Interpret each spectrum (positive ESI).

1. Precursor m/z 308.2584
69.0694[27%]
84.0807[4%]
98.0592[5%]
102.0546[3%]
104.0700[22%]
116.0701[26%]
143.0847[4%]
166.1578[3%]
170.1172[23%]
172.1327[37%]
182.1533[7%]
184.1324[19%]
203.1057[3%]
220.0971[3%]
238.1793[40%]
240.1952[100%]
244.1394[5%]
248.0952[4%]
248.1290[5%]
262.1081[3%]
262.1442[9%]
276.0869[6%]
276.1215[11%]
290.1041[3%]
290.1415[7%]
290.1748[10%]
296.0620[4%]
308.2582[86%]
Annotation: Ion formula probably C19H34NO2+. Eluted at 5.9 min.
Annotated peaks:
69.0694: C5H9+
98.0592: C5H8NO+
104.0700: C4H10NO2+
116.0701: C5H10NO2+ (C14H24 lost)
143.0847: C11H11+ (C8H23NO2 lost)
170.1172: C9H16NO2+ (C10H18 lost)
172.1327: C9H18NO2+ (C10H16 lost)
182.1533: C11H20NO+ (C8H14O lost)
184.1324: C10H18NO2+ (C9H16 lost)
238.1793: C14H24NO2+ (C5H10 lost)
240.1952: C14H26NO2+ (C5H8 lost)
308.2582: precursor

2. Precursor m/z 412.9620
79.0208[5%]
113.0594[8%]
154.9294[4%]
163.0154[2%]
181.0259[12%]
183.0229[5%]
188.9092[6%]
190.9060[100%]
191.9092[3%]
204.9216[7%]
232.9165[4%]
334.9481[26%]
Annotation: Likely inorganic or metal-containing ion. Eluted at 5.7 min.

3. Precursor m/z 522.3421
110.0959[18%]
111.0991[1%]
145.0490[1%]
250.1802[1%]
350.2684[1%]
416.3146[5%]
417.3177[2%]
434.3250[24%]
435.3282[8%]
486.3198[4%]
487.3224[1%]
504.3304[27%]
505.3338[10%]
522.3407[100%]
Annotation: Ion formula probably C29H48NO7+. Eluted at 6.0 min.
Annotated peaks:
110.0959: C7H12N+
145.0490: C6H9O4+
416.3146: C26H42NO3+ (C3H6O4 lost)
434.3250: C26H44NO4+ (C3H4O3 lost)
486.3198: C29H44NO5+ (2 H2O lost)
504.3304: C29H46NO6+ (H2O lost)
522.3407: precursor

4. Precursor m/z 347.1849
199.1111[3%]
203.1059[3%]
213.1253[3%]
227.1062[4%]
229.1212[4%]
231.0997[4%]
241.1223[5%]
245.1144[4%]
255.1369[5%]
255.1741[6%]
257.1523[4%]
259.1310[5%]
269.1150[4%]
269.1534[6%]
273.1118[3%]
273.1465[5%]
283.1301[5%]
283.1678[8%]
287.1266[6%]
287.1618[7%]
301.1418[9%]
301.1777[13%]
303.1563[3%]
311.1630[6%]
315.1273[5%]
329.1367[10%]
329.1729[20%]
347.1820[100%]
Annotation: Likely formula C20H26O5 ([M+H]+, ion C20H27O5+). Eluted at 6.0 min.
Annotated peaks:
199.1111: C14H15O+ (C6H12O4 lost)
203.1059: C13H15O2+ (C7H12O3 lost)
227.1062: C15H15O2+ (C5H12O3 lost)
229.1212: C15H17O2+ (C5H10O3 lost)
241.1223: C16H17O2+ (C4H10O3 lost)
255.1369: C17H19O2+ (C3H8O3 lost)
255.1741: C18H23O+ (C2H4O4 lost)
257.1523: C17H21O2+ (C3H6O3 lost)
259.1310: C16H19O3+ (C4H8O2 lost)
269.1534: C18H21O2+ (C2H6O3 lost)
273.1118: C16H17O4+ (C4H10O lost)
283.1678: C19H23O2+ (CH2O2 + H2O lost)
287.1266: C17H19O4+ (C3H8O lost)
301.1418: C18H21O4+ (C2H6O lost)
301.1777: C19H25O3+ (CH2O2 lost)
311.1630: C20H23O3+ (2 H2O lost)
329.1729: C20H25O4+ (H2O lost)
347.1820: precursor

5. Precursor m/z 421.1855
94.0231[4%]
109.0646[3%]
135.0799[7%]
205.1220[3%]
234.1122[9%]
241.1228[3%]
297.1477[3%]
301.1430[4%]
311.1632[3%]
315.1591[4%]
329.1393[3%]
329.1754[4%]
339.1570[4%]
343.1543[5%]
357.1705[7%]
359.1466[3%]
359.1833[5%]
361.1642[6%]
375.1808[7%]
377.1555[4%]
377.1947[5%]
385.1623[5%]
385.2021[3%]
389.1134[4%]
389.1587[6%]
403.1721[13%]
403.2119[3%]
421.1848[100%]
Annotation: Likely formula C22H28O8 ([M+H]+, ion C22H29O8+). Eluted at 5.7 min.

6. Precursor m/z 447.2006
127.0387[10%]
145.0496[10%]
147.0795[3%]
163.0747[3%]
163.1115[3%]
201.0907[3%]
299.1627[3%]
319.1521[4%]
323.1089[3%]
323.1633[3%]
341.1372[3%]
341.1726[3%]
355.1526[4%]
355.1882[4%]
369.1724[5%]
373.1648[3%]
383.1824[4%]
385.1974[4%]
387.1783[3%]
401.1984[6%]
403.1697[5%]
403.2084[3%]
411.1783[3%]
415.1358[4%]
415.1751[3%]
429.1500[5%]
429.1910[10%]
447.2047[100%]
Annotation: Precursor loses 2 H2O to 411.1783, CO2 to 403.2084, C2H4O2 to 387.1783, CH2O2 + H2O to 383.1824. By mass alone: 163.1115 C11H15O+, 147.0795 C10H11O+, 127.0387 C6H7O3+. Formula: undetermined. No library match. Eluted at 5.8 min.

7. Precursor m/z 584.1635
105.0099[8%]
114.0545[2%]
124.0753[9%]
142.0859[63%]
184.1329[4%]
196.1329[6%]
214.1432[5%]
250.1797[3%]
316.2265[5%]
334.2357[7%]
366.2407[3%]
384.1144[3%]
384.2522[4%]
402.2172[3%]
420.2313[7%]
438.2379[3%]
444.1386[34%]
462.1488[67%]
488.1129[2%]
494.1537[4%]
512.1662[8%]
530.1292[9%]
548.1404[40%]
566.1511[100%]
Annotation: Precursor loses H2O to 566.1511, 2 H2O to 548.1404. By mass alone: 142.0859 C7H12NO2+, 124.0753 C7H10NO+. Formula: undetermined. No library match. Eluted at 5.9 min.

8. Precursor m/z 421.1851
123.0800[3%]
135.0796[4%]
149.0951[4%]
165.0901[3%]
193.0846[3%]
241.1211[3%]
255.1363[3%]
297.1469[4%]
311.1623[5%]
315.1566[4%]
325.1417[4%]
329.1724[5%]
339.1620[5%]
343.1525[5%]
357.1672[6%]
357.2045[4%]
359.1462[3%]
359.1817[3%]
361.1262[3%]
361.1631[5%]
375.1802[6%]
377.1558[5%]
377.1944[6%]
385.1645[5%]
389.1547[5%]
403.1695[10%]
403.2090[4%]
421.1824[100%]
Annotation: Ion formula C22H29O8+; adduct and structure open. Eluted at 6.0 min.
Annotated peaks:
123.0800: C8H11O+
135.0796: C9H11O+
149.0951: C10H13O+
165.0901: C10H13O2+
193.0846: C11H13O3+
241.1211: C16H17O2+ (C6H12O6 lost)
255.1363: C17H19O2+ (C5H10O6 lost)
297.1469: C19H21O3+ (C3H8O5 lost)
311.1623: C20H23O3+ (C2H6O5 lost)
325.1417: C20H21O4+ (C2H8O4 lost)
343.1525: C20H23O5+ (C2H6O3 lost)
357.1672: C21H25O5+ (CH2O2 + H2O lost)
361.1262: C19H21O7+ (C3H8O lost)
361.1631: C20H25O6+ (C2H4O2 lost)
375.1802: C21H27O6+ (CH2O2 lost)
377.1944: C21H29O6+ (CO2 lost)
385.1645: C22H25O6+ (2 H2O lost)
421.1824: precursor

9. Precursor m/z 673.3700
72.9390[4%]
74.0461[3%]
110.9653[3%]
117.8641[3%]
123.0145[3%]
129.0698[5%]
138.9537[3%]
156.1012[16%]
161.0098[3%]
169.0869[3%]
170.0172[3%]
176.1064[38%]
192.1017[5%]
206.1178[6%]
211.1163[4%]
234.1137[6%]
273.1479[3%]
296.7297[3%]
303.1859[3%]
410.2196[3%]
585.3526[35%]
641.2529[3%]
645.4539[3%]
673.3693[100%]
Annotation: By mass alone: 156.1012 C8H14NO2+, 129.0698 C10H9+. Formula: undetermined. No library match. Eluted at 5.9 min.

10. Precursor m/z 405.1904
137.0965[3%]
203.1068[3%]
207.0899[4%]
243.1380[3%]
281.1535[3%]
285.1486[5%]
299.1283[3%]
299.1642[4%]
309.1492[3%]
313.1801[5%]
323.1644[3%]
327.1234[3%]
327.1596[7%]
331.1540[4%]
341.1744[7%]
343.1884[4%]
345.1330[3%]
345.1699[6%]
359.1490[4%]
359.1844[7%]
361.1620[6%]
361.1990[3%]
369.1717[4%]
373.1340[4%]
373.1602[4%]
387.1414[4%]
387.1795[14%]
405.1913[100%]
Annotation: Likely formula C22H28O7 ([M+H]+, ion C22H29O7+). Eluted at 6.1 min.

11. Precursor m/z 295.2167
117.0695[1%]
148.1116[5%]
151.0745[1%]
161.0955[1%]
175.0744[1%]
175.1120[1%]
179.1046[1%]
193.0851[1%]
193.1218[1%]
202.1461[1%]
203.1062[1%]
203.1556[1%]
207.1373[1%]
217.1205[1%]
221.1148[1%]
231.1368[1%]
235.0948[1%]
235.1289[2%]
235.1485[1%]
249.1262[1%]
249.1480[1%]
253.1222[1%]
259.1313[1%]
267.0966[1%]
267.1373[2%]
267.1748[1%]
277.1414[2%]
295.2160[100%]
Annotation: The ion at 148.1116 would be the monomer if this is a proton-bound dimer. By mass alone: 148.1116 C10H14N+, 117.0695 C9H9+. Formula: undetermined. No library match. Eluted at 5.8 min.

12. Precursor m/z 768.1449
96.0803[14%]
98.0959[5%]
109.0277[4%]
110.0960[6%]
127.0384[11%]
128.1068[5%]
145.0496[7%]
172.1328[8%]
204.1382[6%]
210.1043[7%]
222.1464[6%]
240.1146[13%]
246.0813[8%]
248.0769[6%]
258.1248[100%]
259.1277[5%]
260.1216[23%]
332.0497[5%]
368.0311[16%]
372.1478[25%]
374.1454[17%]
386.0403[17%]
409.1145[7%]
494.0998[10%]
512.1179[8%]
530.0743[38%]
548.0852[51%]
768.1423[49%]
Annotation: By mass alone: 172.1328 C9H18NO2+, 128.1068 C7H14NO+, 127.0384 C6H7O3+, 110.0960 C7H12N+, 96.0803 C6H10N+. Formula: undetermined. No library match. Eluted at 6.1 min.

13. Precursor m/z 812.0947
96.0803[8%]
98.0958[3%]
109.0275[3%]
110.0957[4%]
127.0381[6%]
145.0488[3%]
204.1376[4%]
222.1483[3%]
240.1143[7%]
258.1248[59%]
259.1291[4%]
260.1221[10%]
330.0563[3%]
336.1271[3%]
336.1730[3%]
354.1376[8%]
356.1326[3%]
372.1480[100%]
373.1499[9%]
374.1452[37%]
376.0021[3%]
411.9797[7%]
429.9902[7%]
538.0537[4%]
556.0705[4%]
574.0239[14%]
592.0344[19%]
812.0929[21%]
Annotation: By mass alone: 127.0381 C6H7O3+, 96.0803 C6H10N+. Formula: undetermined. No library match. Eluted at 6.1 min.

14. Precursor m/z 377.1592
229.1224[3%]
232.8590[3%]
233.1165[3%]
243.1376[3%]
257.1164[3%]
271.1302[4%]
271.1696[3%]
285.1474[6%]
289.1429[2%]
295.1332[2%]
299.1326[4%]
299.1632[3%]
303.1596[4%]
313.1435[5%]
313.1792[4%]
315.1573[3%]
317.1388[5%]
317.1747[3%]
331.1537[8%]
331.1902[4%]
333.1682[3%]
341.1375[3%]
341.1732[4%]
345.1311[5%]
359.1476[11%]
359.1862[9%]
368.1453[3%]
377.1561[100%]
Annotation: Likely formula C20H24O7 ([M+H]+, ion C20H25O7+). Eluted at 5.8 min.
Annotated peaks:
229.1224: C15H17O2+ (C5H8O5 lost)
233.1165: C14H17O3+ (C6H8O4 lost)
243.1376: C16H19O2+ (C4H6O5 lost)
257.1164: C16H17O3+ (C4H8O4 lost)
285.1474: C18H21O3+ (C2H4O4 lost)
289.1429: C17H21O4+ (C3H4O3 lost)
299.1632: C19H23O3+ (CH2O4 lost)
315.1573: C19H23O4+ (CH2O3 lost)
331.1537: C19H23O5+ (CH2O2 lost)
333.1682: C19H25O5+ (CO2 lost)
341.1375: C20H21O5+ (2 H2O lost)
345.1311: C19H21O6+ (CH4O lost)
359.1476: C20H23O6+ (H2O lost)
377.1561: precursor

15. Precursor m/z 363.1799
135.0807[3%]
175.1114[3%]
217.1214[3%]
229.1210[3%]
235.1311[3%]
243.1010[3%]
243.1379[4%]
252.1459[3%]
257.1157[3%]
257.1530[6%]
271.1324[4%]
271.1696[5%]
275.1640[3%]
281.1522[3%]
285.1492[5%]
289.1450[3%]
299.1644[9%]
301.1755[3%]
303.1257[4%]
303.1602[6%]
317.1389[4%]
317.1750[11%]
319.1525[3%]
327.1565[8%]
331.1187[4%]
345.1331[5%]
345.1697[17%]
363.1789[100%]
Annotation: Likely formula C20H26O6 ([M+H]+, ion C20H27O6+). Eluted at 5.8 min.

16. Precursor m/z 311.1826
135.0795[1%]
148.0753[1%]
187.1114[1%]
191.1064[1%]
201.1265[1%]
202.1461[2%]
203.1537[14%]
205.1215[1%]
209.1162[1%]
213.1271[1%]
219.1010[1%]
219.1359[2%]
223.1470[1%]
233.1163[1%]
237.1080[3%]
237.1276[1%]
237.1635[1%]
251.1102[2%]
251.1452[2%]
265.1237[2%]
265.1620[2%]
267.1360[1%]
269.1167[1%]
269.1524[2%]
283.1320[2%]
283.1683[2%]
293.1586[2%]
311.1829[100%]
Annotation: By mass alone: 135.0795 C9H11O+. Formula: undetermined. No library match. Eluted at 6.1 min.

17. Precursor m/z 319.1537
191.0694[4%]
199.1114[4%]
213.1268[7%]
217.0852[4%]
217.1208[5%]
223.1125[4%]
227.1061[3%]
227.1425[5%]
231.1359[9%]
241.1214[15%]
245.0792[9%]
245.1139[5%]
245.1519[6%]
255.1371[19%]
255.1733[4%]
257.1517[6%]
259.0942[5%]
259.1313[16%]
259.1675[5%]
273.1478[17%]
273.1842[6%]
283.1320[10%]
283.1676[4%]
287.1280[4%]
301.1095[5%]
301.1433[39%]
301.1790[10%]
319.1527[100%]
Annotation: Likely formula C18H22O5 ([M+H]+, ion C18H23O5+). Eluted at 6.1 min.
Annotated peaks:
191.0694: C11H11O3+ (C7H12O2 lost)
199.1114: C14H15O+ (C4H8O4 lost)
213.1268: C15H17O+ (C3H6O4 lost)
217.0852: C13H13O3+ (C5H10O2 lost)
217.1208: C14H17O2+ (C4H6O3 lost)
227.1061: C15H15O2+ (C3H8O3 lost)
227.1425: C16H19O+ (C2H4O4 lost)
241.1214: C16H17O2+ (C2H6O3 lost)
245.0792: C14H13O4+ (C4H10O lost)
245.1519: C16H21O2+ (C2H2O3 lost)
255.1371: C17H19O2+ (CH2O2 + H2O lost)
259.1313: C16H19O3+ (C2H4O2 lost)
273.1478: C17H21O3+ (CH2O2 lost)
283.1320: C18H19O3+ (2 H2O lost)
301.1433: C18H21O4+ (H2O lost)
319.1527: precursor

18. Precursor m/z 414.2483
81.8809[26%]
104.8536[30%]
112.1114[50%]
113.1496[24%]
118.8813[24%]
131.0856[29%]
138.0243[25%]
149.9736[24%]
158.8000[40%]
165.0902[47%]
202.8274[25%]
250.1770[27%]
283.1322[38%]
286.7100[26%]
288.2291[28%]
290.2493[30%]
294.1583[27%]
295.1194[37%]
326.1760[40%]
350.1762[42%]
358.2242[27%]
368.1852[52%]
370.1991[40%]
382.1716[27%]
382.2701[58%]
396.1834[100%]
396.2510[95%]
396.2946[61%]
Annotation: Ion formula probably C21H36NO7+. This scan alone may not settle the call. Eluted at 6.2 min.

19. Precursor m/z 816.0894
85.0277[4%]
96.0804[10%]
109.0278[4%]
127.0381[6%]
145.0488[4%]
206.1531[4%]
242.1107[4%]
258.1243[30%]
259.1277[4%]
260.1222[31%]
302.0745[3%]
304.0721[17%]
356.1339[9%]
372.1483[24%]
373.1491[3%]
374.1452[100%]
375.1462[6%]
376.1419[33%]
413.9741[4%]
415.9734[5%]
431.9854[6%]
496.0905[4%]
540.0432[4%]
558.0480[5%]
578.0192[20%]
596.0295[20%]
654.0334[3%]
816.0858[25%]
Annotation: By mass alone: 127.0381 C6H7O3+, 96.0804 C6H10N+. Formula: undetermined. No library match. Eluted at 6.2 min.

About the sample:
Source given for the study: environmental samples
Acquired on: LTQ Orbitrap Elite
Material: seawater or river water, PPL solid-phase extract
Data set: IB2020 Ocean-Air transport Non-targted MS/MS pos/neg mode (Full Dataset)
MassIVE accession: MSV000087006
